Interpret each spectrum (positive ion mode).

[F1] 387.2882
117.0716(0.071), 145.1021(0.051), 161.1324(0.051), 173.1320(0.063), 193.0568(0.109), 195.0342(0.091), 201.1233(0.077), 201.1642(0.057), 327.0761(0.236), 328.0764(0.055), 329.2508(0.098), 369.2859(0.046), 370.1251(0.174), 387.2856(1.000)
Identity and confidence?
By mass alone: 173.1320 C13H17+, 161.1324 C12H17+. Formula: undetermined. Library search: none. RT = 177 s

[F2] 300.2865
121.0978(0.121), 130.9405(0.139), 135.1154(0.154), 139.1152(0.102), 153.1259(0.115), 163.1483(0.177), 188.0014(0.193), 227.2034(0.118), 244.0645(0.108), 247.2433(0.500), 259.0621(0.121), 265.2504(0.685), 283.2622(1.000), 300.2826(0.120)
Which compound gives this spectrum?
Precursor loses H2O + NH3 to 265.2504. Formula: undetermined. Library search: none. RT = 184 s

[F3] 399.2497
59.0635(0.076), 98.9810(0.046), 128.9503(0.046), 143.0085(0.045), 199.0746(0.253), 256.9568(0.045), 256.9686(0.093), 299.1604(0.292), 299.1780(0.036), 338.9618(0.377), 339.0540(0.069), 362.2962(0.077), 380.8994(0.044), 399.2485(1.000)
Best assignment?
Ion formula C18H40O7P+; adduct and structure open. RT = 175 s

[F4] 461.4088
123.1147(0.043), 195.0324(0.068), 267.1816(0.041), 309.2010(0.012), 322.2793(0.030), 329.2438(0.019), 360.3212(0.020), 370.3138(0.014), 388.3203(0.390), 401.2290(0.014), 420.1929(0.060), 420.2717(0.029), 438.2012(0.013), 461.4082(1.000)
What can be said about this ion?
Best ion formula, uncertain: C29H53N2O2+. (p = 0.66). RT = 191 s.
Annotated peaks: 388.3203 C25H42NO2+ | 461.4082 C29H53N2O2+ (precursor)

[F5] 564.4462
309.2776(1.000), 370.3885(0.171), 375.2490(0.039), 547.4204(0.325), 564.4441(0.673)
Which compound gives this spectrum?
Likely CCCCCCCCC=CCCCCCCCC(=O)OCCOCCOCCOCCOCCOCCO or a close isomer (C30H58O8, [M+NH4]+). (p = 0.73). RT = 186 s.
Possible structures for C30H58O8 [M+NH4]+ (probability): 73% CCCCCCCCC=CCCCCCCCC(=O)OCCOCCOCCOCCOCCOCCO | 27% other
Annotated peaks: 309.2776 C20H37O2+ | 547.4204 C30H59O8+ | 564.4441 C30H62NO8+ (precursor)

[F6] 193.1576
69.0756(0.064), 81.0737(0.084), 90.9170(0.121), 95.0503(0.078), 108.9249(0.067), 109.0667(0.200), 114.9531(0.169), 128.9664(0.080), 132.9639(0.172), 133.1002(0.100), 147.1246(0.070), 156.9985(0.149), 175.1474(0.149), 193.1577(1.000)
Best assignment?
Ion formula C13H21O+; adduct and structure open. This scan alone may not settle the call. RT = 162 s

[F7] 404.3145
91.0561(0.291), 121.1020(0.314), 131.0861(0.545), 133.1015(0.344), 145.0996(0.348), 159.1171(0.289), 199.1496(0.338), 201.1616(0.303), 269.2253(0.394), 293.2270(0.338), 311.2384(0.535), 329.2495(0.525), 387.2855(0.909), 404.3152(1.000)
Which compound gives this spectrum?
Ion formula C25H42NO3+; adduct and structure open. This scan alone may not settle the call. RT = 177 s

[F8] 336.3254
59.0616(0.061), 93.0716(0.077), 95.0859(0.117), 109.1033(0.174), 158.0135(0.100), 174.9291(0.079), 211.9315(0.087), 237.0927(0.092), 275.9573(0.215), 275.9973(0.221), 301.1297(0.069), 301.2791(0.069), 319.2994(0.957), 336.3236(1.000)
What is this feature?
Best ion formula, uncertain: C22H42NO+. (p = 0.80). RT = 165 s.
Annotated peaks: 95.0859 C7H11+ | 319.2994 C22H39O+ | 336.3236 C22H42NO+ (precursor)

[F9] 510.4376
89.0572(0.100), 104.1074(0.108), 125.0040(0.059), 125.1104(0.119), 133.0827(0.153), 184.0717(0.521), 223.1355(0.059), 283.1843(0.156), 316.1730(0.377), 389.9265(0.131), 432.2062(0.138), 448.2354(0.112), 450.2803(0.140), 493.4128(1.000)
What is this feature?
Precursor loses NH3 to 493.4128. By mass alone: 104.1074 C5H14NO+. Formula: undetermined. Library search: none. RT = 189 s

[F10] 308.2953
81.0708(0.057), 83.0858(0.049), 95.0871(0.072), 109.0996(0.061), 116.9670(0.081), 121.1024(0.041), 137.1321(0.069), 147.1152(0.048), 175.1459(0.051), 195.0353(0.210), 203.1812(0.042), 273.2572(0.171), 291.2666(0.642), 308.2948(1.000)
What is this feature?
Ion formula C20H38NO+; adduct and structure open. This scan alone may not settle the call. (p = 0.91). RT = 180 s.
Annotated peaks: 81.0708 C6H9+ | 83.0858 C6H11+ | 137.1321 C10H17+ | 273.2572 C20H33+ | 291.2666 C20H35O+ | 308.2948 C20H38NO+ (precursor)

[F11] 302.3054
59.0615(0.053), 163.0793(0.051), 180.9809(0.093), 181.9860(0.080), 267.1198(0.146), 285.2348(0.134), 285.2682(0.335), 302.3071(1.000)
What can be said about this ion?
Best ion formula, uncertain: C18H40NO2+. RT = 192 s

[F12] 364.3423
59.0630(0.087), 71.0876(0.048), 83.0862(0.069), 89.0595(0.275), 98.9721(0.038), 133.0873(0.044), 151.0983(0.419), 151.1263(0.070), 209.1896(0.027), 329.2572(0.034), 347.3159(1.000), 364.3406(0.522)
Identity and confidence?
Tentatively 2-[2-(2-tetradecoxyethoxy)ethoxy]ethanol, CCCCCCCCCCCCCCOCCOCCOCCO or a related isomer (C20H42O4, [M+NH4]+). (p = 0.69). RT = 166 s.
Possible structures for C20H42O4 [M+NH4]+ (probability): 69% 2-[2-(2-tetradecoxyethoxy)ethoxy]ethanol, CCCCCCCCCCCCCCOCCOCCOCCO | 31% other
Annotated peaks: 83.0862 C6H11+ | 347.3159 C20H43O4+ | 364.3406 C20H46NO4+ (precursor)

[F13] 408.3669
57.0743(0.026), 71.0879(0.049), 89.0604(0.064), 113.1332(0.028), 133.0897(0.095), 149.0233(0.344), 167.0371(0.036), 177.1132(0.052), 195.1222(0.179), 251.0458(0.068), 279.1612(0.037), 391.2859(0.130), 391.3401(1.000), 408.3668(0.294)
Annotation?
Tentatively 2-[2-[2-(2-tetradecoxyethoxy)ethoxy]ethoxy]ethanol, CCCCCCCCCCCCCCOCCOCCOCCOCCO or a related isomer (C22H46O5, [M+NH4]+). (p = 0.62). RT = 167 s.
Possible structures for C22H46O5 [M+NH4]+ (probability): 62% 2-[2-[2-(2-tetradecoxyethoxy)ethoxy]ethoxy]ethanol, CCCCCCCCCCCCCCOCCOCCOCCOCCO | 38% other
Annotated peaks: 195.1222 C8H19O5+ | 391.3401 C22H47O5+ | 408.3668 C22H50NO5+ (precursor)

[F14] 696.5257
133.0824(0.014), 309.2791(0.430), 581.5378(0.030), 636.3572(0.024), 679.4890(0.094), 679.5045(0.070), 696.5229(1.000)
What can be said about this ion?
Tentatively CCCCCCCCC=CCCCCCCCC(=O)OCCOCCOCCOCCOCCOCCOCCOCCOCCO or a related isomer (C36H70O11, [M+NH4]+). (p = 0.63). RT = 173 s.
Possible structures for C36H70O11 [M+NH4]+ (probability): 63% CCCCCCCCC=CCCCCCCCC(=O)OCCOCCOCCOCCOCCOCCOCCOCCOCCO | 37% other
Annotated peaks: 309.2791 C20H37O2+ | 696.5229 C36H74NO11+ (precursor)

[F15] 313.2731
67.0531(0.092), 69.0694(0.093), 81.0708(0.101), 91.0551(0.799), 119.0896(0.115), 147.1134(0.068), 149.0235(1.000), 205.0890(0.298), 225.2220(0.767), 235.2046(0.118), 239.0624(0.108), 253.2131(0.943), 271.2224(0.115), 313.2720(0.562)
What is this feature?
By mass alone: 91.0551 C7H7+, 81.0708 C6H9+, 69.0694 C5H9+. Formula: undetermined. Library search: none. RT = 185 s

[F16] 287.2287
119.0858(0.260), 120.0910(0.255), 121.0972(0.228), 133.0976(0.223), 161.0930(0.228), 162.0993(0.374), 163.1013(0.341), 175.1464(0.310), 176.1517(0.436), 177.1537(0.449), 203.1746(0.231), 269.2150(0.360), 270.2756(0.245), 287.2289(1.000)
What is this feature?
Formula: undetermined. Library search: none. RT = 162 s

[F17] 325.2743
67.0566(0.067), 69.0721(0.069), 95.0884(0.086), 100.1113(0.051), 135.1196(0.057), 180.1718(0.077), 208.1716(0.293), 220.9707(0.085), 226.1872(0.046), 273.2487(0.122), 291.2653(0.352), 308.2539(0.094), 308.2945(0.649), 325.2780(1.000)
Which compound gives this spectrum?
By mass alone: 100.1113 C6H14N+. Formula: undetermined. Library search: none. RT = 177 s

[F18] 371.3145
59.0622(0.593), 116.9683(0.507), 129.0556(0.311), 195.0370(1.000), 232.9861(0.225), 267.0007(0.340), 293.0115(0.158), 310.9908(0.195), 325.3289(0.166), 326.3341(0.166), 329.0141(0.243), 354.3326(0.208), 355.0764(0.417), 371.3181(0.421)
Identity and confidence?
Likely siloxane background ion. This scan alone may not settle the call. (p = 0.93). RT = 185 s

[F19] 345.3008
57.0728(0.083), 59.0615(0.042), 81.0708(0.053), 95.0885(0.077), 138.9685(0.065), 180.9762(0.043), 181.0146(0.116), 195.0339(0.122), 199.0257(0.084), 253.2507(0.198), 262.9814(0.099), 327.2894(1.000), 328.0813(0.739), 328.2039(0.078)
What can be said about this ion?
Ion formula C20H41O4+; adduct and structure open. This scan alone may not settle the call. RT = 190 s

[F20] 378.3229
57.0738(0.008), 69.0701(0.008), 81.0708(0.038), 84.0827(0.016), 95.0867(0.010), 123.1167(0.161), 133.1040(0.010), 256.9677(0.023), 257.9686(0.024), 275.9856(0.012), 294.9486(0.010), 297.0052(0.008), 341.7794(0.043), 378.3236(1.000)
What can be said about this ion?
By mass alone: 123.1167 C9H15+, 81.0708 C6H9+. Ranked ion formulas (unconfirmed): C20H44NO5+ (35% of fragment height). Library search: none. RT = 174 s

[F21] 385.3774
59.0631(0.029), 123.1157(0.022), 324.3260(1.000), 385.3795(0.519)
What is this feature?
Best ion formula, uncertain: C23H49N2O2+. (p = 0.69). RT = 159 s.
Annotated peaks: 324.3260 C21H42NO+ | 385.3795 C23H49N2O2+ (precursor)

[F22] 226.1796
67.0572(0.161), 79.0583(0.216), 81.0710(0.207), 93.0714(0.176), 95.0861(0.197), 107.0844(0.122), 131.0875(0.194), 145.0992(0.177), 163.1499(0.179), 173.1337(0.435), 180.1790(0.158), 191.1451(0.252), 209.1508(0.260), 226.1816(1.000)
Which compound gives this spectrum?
Ion formula C13H24NO2+; adduct and structure open. RT = 184 s

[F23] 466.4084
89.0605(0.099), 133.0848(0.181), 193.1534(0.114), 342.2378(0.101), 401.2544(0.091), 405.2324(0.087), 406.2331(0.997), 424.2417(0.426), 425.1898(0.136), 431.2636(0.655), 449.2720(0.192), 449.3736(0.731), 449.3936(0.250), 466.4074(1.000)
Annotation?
C25H56NO6+; most likely C25H52O6 as [M+NH4]+. No structure assigned. RT = 191 s

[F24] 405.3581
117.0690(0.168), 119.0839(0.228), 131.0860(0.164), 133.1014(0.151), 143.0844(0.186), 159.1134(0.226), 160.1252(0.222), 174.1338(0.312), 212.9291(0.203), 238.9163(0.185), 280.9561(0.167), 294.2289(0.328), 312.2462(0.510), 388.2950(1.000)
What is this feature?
Best ion formula, uncertain: C23H49O5+. Another ion of the same compound would help confirm this. Some main peaks are unassigned, so the spectrum may be mixed. RT = 172 s

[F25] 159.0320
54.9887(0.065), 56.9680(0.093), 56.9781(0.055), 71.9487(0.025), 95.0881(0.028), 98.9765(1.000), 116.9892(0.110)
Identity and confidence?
Likely inorganic or metal-containing ion. (p = 0.80). RT = 166 s

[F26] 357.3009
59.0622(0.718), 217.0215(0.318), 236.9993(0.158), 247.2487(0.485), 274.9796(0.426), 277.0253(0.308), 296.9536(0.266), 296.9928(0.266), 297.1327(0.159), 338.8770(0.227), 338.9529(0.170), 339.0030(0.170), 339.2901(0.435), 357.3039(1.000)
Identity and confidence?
Precursor loses H2O to 339.2901. Formula: undetermined. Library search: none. RT = 171 s

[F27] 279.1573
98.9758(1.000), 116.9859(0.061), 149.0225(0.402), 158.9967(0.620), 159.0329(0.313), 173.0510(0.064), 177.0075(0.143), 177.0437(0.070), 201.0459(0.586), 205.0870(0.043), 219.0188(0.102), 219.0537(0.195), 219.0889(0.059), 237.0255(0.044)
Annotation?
Probably not a sample metabolite as such: calcium adduct ion, CaC10H27N2O4+. (p = 0.73). RT = 174 s

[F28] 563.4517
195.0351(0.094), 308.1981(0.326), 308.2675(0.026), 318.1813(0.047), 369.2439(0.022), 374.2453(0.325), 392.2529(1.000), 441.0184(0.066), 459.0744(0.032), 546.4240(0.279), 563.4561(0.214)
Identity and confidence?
Precursor loses NH3 to 546.4240. Ranked ion formulas (unconfirmed): C32H59N4O4+ (69% of fragment height). Assuming C32H59N4O4+: assigned ions: 546.4240 C32H56N3O4+, 392.2529 C21H34N3O4+. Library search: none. RT = 168 s

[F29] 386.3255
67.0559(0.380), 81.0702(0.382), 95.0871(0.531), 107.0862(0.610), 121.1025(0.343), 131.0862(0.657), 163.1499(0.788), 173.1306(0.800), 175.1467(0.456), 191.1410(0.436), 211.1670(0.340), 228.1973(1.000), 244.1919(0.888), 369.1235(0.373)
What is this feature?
By mass alone: 131.0862 C10H11+, 107.0862 C8H11+, 81.0702 C6H9+. Formula: undetermined. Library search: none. RT = 185 s

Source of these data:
Organism: Mus musculus
Genotype: db/m control
Health: control
Material: Retina
Method: positive ion mode
Project: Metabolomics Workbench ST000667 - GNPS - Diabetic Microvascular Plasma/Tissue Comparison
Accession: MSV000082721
